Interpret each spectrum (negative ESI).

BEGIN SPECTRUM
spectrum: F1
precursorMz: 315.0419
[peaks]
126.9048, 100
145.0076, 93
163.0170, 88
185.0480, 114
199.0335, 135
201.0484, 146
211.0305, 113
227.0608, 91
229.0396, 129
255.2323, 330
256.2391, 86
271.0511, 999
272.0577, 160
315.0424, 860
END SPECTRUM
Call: Precursor loses CO2 to 271.0511, C3H2O3 to 229.0396. Observed at 1.4 min.

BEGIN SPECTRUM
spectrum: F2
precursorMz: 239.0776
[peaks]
78.9589, 249
83.0140, 257 "C4H3O2-"
85.0287, 226 "C4H5O2-"
87.0081, 999 "C3H3O3-"
97.0296, 184 "C5H5O2-"
99.0089, 606 "C4H3O3-"
117.0201, 164 "C4H5O4-"
127.0543, 183
155.1442, 181
161.0463, 896 "C6H9O5- loss of C2H6O3"
168.0435, 321
179.0546, 826 "C6H11O6- loss of C2H4O2"
180.0604, 204
181.1599, 330
END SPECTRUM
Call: Ion formula C8H15O8-; adduct and structure open. A better scan would help confirm this. Confidence 0.96. Observed at 1.4 min.

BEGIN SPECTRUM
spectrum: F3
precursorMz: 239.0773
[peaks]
79.0186, 213 "C5H3O-"
85.0287, 310 "C4H5O2-"
87.0084, 865 "C3H3O3-"
97.0287, 265 "C5H5O2-"
99.0089, 250 "C4H3O3-"
110.0724, 202
117.0183, 269 "C4H5O4-"
123.0488, 147
126.9081, 180
141.0172, 202
143.1115, 236
161.0457, 999 "C6H9O5- loss of C2H6O3"
179.0562, 668 "C6H11O6- loss of C2H4O2"
181.1610, 305
END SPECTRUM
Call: Ion formula C8H15O8-; adduct and structure open. A better scan would help confirm this. Confidence 0.95. Observed at 1.4 min.

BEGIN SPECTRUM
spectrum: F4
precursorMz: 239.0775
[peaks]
78.9584, 567
85.0291, 501 "C4H5O2-"
87.0083, 999 "C3H3O3-"
99.0085, 606 "C4H3O3-"
113.0250, 276 "C5H5O3-"
123.0111, 224
124.8330, 280
125.0244, 232 "C6H5O3-"
141.0191, 323 "C6H5O4- loss of C2H10O4"
161.0453, 777 "C6H9O5- loss of C2H6O3"
179.0549, 839 "C6H11O6- loss of C2H4O2"
181.1621, 418
204.0320, 177
225.0287, 221
END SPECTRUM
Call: Ion formula C8H15O8-; adduct and structure open. A better scan would help confirm this. Confidence 0.97. Observed at 1.3 min.

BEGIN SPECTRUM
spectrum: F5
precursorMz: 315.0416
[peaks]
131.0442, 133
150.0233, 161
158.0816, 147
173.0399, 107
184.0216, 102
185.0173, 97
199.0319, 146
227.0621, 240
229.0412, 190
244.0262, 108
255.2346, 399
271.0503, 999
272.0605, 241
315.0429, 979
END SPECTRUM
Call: Precursor loses CO2 to 271.0503, C3H2O3 to 229.0412. Observed at 1.3 min.

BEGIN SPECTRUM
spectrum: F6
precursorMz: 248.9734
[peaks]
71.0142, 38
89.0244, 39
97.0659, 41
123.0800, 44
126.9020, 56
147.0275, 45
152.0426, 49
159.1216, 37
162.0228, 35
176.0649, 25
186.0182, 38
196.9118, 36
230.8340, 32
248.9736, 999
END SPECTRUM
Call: Unknown. Observed at 1.3 min.

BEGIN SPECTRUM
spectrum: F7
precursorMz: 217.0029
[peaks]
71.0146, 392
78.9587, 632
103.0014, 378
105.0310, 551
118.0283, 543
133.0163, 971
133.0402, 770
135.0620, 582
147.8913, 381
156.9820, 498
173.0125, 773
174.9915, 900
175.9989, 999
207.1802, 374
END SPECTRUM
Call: Ranked ion formulas (unconfirmed): C7H6ClN2O4- 0.40. Precursor loses C2H2O to 174.9915, CO2 to 173.0125, C2H4O2 to 156.9820. Observed at 1.4 min.

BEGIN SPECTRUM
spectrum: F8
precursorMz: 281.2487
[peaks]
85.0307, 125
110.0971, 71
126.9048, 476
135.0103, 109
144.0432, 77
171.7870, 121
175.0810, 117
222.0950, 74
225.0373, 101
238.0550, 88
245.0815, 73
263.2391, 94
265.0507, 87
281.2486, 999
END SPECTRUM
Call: Unassigned. Observed at 1.4 min.

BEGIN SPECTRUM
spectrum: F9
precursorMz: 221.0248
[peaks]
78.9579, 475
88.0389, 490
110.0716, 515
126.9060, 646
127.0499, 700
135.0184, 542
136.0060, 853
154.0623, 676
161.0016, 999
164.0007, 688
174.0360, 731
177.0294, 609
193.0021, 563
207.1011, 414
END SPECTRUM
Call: Precursor loses C2H4O2 to 161.0016. Observed at 1.4 min.

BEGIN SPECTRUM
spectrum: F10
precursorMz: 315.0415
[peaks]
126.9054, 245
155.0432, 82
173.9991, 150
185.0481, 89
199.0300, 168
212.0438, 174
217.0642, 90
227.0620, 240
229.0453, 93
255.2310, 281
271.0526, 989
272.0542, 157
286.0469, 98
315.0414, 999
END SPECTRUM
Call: Ranked ion formulas (unconfirmed): C10H11N4O6S- 0.31. Observed at 1.3 min.

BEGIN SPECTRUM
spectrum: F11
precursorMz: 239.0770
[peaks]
78.9594, 153
85.0286, 191 "C4H5O2-"
87.0084, 528 "C3H3O3-"
99.0083, 320 "C4H3O3-"
101.0613, 148 "C5H9O2-"
110.0734, 239
111.0749, 120
112.9842, 223
117.0186, 241 "C4H5O4-"
125.0231, 167 "C6H5O3-"
141.0195, 149 "C6H5O4- loss of C2H10O4"
161.0448, 736 "C6H9O5- loss of C2H6O3"
179.0560, 999 "C6H11O6- loss of C2H4O2"
223.0328, 147
END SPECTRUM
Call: Ion formula C8H15O8-; adduct and structure open. A better scan would help confirm this. Confidence 0.94. Observed at 1.4 min.

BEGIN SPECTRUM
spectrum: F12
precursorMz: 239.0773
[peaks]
78.9588, 769
87.0084, 849 "C3H3O3-"
95.0126, 328 "C5H3O2-"
97.0286, 188 "C5H5O2-"
99.0088, 449 "C4H3O3-"
101.0240, 613 "C4H5O3-"
110.0707, 886
117.0186, 286 "C4H5O4-"
125.0232, 363 "C6H5O3-"
159.0294, 187 "C6H7O5- loss of C2H8O3"
161.0446, 926 "C6H9O5- loss of C2H6O3"
179.0565, 999 "C6H11O6- loss of C2H4O2"
181.1605, 356
185.0373, 260
END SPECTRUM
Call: Ion formula C8H15O8-; adduct and structure open. A better scan would help confirm this. Confidence 0.96. Observed at 1.3 min.

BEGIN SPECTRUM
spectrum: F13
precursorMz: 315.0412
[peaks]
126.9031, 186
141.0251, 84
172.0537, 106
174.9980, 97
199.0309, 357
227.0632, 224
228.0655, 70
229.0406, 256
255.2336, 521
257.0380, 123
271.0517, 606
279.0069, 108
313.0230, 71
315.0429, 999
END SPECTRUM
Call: Precursor loses CO2 to 271.0517, C3H2O3 to 229.0406. Observed at 1.3 min.

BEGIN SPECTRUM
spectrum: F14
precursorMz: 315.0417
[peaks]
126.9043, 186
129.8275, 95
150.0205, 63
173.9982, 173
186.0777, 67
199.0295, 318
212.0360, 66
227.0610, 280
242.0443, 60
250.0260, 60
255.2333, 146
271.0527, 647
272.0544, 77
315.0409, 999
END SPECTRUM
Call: Ranked ion formulas (unconfirmed): C10H11N4O6S- 0.45. Observed at 1.4 min.

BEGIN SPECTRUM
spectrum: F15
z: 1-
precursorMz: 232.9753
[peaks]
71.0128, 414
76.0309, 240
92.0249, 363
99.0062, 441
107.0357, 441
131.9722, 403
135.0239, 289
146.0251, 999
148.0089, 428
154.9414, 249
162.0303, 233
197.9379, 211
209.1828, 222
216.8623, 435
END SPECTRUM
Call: Precursor loses H2O + NH3 to 197.9379. Observed at 1.3 min.
